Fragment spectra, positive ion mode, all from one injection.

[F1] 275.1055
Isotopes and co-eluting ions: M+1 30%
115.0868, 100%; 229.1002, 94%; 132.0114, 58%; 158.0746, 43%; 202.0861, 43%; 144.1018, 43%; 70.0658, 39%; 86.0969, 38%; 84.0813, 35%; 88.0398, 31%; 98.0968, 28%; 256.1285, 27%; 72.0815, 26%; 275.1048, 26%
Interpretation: Mass differences fit CH2O2 to 229.1002. Small ions: 115.0868 C5H11N2O+, 98.0968 C6H12N+, 88.0398 C3H6NO2+, 86.0969 C5H12N+, 84.0813 C5H10N+, 72.0815 C4H10N+, 70.0658 C4H8N+. Possible markers: 86.0969 (leucine or isoleucine immonium), 84.0813 (lysine or pipecolate immonium), 70.0658 (proline immonium). It comes off at 286 s. Energy setting: 30.

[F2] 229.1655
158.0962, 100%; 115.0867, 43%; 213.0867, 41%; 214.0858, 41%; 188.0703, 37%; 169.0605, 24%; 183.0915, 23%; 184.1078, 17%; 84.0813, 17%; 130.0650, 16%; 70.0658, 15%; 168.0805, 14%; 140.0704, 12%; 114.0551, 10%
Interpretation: Small ions: 115.0867 C5H11N2O+, 114.0551 C5H8NO2+, 84.0813 C5H10N+, 70.0658 C4H8N+. Possible markers: 84.0813 (lysine or pipecolate immonium), 70.0658 (proline immonium). The spectrum may be mixed. It comes off at 290 s. Energy setting: 30.

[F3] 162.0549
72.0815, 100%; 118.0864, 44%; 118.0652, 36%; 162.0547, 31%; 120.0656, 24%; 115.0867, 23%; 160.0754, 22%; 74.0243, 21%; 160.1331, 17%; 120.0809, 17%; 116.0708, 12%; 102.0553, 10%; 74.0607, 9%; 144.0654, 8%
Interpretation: Best ion formula, uncertain: C9H8NO2+. The call may need more than this one scan. Much of the strong signal is not assigned to this ion. The spectrum may be mixed. It comes off at 286 s. Energy setting: 30.

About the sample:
Sample origin: Mus musculus gut microbiota
MS platform: Thermo Q Exactive Orbitrap
This injection: material: culture medium of fecal microbiota; time: 24 h; dose: 4 g/L; method: HILIC positive mode; treatment: 13C-cellulose; chromatography: HILIC; SeQuant ZIC-HILIC (150 x 2.1mm, 5um)
Data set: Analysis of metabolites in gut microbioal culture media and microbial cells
